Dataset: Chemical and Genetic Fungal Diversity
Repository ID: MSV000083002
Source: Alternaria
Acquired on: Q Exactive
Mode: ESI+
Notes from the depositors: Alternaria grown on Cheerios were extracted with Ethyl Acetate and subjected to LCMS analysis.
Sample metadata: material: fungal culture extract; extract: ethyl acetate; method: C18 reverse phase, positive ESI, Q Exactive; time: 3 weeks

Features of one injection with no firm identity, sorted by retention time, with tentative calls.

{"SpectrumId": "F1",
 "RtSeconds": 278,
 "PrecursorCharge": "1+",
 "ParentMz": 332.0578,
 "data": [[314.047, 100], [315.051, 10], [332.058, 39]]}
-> Tentative composition C16H14NO5S+. Confidence 0.51.
Peak formulas, by exact mass: 314.047 = C16H12NO4S+ (H2O lost); 332.058 = C16H14NO5S+ (precursor)
Ranked candidates for C16H13NO5S [M+H]+: Altenusinoide B, COc1cc(O)c(C(=O)O)c(-c2cc(O)c3ncsc3c2C)c1: 17%; Altenusinoide A, COc1cc(O)c(C(=O)O)c(-c2c(C)cc(O)c3ncsc23)c1: 10%; other: 73%

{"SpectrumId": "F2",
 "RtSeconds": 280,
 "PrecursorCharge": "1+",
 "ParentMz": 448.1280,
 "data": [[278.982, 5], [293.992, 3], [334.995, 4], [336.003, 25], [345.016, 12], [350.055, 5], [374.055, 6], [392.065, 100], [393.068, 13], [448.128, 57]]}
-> Reads as metal adduct ion. Confidence 0.50.

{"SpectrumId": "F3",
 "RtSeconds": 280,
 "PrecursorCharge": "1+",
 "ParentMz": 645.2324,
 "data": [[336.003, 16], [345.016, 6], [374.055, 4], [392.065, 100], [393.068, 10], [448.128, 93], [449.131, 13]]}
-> Tentative composition C33H39O13+. What was isolated is the M+2 isotope of that ion.

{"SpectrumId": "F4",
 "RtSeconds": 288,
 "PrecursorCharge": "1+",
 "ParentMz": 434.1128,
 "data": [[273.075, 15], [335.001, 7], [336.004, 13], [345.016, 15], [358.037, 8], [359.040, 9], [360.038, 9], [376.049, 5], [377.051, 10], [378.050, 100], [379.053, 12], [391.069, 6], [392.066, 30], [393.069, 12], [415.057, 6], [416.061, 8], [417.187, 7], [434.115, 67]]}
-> Mass differences fit C3H6 to 392.066, C4H8 to 378.050. No confident formula. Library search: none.

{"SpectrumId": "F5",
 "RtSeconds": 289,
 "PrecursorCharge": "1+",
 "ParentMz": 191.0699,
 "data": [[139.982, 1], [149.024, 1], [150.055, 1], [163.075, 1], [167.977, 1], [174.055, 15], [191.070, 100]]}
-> The ion is C11H11O3+. This scan alone may not settle the call.

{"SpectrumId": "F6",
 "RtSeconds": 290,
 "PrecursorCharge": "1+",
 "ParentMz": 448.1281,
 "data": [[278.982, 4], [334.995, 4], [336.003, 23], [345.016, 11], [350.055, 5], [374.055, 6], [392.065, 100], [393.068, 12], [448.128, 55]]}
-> Reads as metal adduct ion. Confidence 0.50.

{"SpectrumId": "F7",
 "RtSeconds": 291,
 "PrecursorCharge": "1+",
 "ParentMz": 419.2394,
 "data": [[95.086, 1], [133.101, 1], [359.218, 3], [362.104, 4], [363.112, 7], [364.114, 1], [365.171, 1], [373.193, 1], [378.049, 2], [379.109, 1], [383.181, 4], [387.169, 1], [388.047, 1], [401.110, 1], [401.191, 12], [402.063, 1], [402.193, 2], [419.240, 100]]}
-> The ion is C22H36NaO6+. This scan alone may not settle the call.

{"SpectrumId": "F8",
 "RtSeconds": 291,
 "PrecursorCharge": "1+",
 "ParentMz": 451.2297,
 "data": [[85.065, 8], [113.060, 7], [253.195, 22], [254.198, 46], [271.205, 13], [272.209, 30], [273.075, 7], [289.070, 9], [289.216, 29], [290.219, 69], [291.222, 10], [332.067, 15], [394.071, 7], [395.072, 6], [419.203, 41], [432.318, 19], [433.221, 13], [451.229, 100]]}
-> Tentative composition C22H36NaO8+. This scan alone may not settle the call.
